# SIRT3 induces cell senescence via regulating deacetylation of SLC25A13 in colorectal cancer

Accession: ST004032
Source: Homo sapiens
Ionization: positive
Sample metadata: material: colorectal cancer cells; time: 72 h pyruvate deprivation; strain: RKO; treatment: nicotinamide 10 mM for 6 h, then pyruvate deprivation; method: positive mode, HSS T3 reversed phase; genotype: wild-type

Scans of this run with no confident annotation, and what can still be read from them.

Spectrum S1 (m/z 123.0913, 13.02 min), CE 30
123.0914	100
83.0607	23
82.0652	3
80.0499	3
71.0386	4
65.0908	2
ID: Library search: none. Candidate ion formulas, none certain: C7H11N2+ (72% of fragment height). By mass alone: 83.0607 C4H7N2+, 82.0652 C5H8N+, 80.0499 C5H6N+. The spectrum may be mixed.

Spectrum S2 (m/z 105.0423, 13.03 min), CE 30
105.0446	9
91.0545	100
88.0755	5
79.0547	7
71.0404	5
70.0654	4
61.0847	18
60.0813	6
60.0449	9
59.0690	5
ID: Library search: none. Formula: undetermined. By mass alone: 60.0449 C2H6NO+.

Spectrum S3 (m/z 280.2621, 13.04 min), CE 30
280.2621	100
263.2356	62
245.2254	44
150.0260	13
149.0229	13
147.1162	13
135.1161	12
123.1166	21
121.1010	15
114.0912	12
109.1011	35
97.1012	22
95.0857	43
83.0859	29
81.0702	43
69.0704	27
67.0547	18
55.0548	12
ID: Composition C18H34NO+; not identified further. (p = 1.00).
Peak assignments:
m/z 280.2621 C18H34NO+ (precursor)
m/z 245.2254 C18H29+
m/z 147.1162 C11H15+
m/z 135.1161 C10H15+
m/z 123.1166 C9H15+
m/z 121.1010 C9H13+
m/z 114.0912 C6H12NO+
m/z 109.1011 C8H13+
m/z 97.1012 C7H13+
m/z 95.0857 C7H11+
m/z 83.0859 C6H11+
m/z 81.0702 C6H9+
m/z 69.0704 C5H9+
m/z 67.0547 C5H7+
m/z 55.0548 C4H7+

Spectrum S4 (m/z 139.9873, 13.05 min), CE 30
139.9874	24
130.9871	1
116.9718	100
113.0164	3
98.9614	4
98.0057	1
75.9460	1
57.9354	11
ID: Likely inorganic or metal-containing ion. (p = 0.80)

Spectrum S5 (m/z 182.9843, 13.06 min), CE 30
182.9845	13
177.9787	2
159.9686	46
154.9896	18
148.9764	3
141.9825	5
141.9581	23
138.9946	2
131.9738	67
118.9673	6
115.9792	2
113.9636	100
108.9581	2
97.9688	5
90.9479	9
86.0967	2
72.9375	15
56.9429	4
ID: Likely inorganic or metal-containing ion. (p = 0.80)

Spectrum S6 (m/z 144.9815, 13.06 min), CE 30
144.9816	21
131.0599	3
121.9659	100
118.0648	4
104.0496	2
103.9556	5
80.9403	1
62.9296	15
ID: Likely inorganic or metal-containing ion. (p = 0.80)

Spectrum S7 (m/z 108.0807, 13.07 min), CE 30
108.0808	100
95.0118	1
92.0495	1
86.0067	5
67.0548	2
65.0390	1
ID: Composition C7H10N+; not identified further.

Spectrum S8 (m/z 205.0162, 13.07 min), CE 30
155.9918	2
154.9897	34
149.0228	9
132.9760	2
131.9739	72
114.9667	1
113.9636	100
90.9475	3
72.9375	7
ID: Likely inorganic or metal-containing ion. (p = 0.80)
